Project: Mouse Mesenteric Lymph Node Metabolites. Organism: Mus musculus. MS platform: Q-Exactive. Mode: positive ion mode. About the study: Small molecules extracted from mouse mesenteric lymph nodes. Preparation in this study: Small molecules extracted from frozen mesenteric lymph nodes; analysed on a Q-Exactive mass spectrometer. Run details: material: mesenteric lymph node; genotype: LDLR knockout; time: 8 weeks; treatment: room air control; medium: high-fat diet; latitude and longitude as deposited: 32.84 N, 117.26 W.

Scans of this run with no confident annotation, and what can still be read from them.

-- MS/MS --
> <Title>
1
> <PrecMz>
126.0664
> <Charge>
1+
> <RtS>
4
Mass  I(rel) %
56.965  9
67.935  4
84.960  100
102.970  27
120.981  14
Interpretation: Ion formula probably C5H8N3O+. The call may need more than this one scan. Much of the strong signal is not assigned to this ion.

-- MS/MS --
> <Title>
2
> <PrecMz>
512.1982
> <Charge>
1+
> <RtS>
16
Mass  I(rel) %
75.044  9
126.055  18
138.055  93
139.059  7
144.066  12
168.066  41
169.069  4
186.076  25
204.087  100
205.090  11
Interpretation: [M+H-H2O]+ of C20H35NO15; a weak lead is globo-H, CC(=O)NC1C(O)OC(CO)C(O)C1OC1OC(CO)C(O)C(O)C1OC1OC(C)C(O)C(O)C1O or something close to it.
Structure candidates for C20H35NO15 [M+H-H2O]+, most likely first: globo-H, CC(=O)NC1C(O)OC(CO)C(O)C1OC1OC(CO)C(O)C(O)C1OC1OC(C)C(O)C(O)C1O (31%); Glycan Le-X Trisaccharide, CC(=O)NC1C(O)OC(CO)C(OC2OC(CO)C(O)C(O)C2O)C1OC1OC(C)C(O)C(O)C1O (8%); Glycan Le-A Trisaccharide, CC(=O)NC1C(O)OC(CO)C(OC2OC(C)C(O)C(O)C2O)C1OC1OC(CO)C(O)C(O)C1O (6%); something else (55%)

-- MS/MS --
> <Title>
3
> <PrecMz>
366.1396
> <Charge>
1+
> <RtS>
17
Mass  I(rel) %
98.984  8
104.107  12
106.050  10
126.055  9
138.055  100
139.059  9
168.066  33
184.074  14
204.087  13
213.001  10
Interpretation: Losses from the precursor: C6H10O5 to 204.087. [M+H-H2O]+ of C14H25NO11; a weak lead is Gal.beta.1-4GlcNAc, CC(=O)NC1C(O)OC(CO)C(OC2OC(CO)C(O)C(O)C2O)C1O or something close to it. Class: Organooxygen compounds.
Structure candidates for C14H25NO11 [M+H-H2O]+, most likely first: Gal.beta.1-4GlcNAc, CC(=O)NC1C(O)OC(CO)C(OC2OC(CO)C(O)C(O)C2O)C1O (62%); Glycan Lacto-N-biose, CC(=O)NC1C(O)OC(CO)C(O)C1OC1OC(CO)C(O)C(O)C1O (6%); something else (32%)

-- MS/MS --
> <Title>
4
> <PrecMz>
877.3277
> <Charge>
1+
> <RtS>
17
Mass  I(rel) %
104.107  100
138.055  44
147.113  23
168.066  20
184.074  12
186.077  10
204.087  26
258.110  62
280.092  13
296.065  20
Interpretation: Ion formula probably C34H57N2O24+.

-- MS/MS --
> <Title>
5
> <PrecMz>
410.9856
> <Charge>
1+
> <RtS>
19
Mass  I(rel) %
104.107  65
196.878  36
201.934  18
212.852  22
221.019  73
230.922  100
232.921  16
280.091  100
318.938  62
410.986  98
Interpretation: Losses from the precursor: C6H12O6 to 230.922. By mass alone: 104.107 C5H14NO+. Possible markers: 104.107 (choline). No formula scored well. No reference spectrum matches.

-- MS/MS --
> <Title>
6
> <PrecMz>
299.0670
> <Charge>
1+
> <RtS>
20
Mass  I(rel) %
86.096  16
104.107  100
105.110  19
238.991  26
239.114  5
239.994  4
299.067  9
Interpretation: By mass alone: 86.096 C5H12N+. Possible markers: 86.096 (leucine or isoleucine immonium). No formula scored well. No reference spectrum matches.

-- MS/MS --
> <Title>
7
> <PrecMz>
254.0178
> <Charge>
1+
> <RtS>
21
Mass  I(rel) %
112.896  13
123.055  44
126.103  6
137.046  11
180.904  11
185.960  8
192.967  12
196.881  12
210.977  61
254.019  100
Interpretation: No formula scored well. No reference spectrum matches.

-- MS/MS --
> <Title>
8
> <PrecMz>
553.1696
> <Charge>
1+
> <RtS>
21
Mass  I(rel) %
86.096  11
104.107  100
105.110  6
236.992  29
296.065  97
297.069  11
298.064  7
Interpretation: By mass alone: 104.107 C5H14NO+, 86.096 C5H12N+. Possible markers: 104.107 (choline). No formula scored well. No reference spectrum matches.

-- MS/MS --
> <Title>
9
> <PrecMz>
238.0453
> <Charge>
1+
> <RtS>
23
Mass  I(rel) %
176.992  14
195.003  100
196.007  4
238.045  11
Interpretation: Tentatively glycerol-3-phosphoethanolamine, NCCOP(=O)(O)OCC(O)CO (C5H14NO6P, [M+Na]+). Class: Glycerophospholipids.
Structure candidates for C5H14NO6P [M+Na]+, most likely first: glycerol-3-phosphoethanolamine, NCCOP(=O)(O)OCC(O)CO (61%); something else (39%)

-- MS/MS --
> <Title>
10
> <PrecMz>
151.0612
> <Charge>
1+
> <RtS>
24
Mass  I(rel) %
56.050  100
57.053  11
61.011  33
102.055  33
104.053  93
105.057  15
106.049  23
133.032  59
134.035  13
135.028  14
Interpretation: [M+H]+ of C5H11NO2S, probably Methionine, CSCCC(N)C(=O)O. Class: Carboxylic acids and derivatives. What was isolated is the M+1 isotope of that ion.

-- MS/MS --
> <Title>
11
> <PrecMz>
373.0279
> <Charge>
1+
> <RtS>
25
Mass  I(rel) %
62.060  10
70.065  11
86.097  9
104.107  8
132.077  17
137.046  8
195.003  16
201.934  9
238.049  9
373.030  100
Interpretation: By mass alone: 86.097 C5H12N+, 70.065 C4H8N+, 62.060 C2H8NO+. Possible markers: 86.097 (leucine or isoleucine immonium), 70.065 (proline immonium). Ranked ion formulas (unconfirmed): C6H16N4NaO9P2+ 0.16; C12H13N4O6S2+ 0.12. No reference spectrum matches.

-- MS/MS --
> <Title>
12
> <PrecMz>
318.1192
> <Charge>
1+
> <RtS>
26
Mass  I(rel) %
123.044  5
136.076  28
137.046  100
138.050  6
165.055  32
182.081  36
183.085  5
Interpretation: No formula scored well. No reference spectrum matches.

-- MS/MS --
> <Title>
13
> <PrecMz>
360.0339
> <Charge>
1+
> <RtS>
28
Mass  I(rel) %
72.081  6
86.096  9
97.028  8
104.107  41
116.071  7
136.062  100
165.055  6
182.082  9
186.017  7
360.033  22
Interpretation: By mass alone: 116.071 C5H10NO2+, 104.107 C5H14NO+, 86.096 C5H12N+. Possible markers: 104.107 (choline). No formula scored well. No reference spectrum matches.

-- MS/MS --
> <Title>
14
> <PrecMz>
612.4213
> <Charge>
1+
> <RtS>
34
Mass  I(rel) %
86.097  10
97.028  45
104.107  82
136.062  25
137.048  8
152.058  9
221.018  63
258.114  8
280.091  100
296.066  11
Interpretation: By mass alone: 104.107 C5H14NO+, 86.097 C5H12N+. Possible markers: 104.107 (choline). No formula scored well. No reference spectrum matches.

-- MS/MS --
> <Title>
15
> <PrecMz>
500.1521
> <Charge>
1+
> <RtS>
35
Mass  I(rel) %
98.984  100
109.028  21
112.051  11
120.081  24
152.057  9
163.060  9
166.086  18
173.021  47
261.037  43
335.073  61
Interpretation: By mass alone: 120.081 C8H10N+. Possible markers: 120.081 (phenylalanine immonium). Ranked ion formulas (unconfirmed): C23H27NNaO10+ 0.13. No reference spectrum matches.
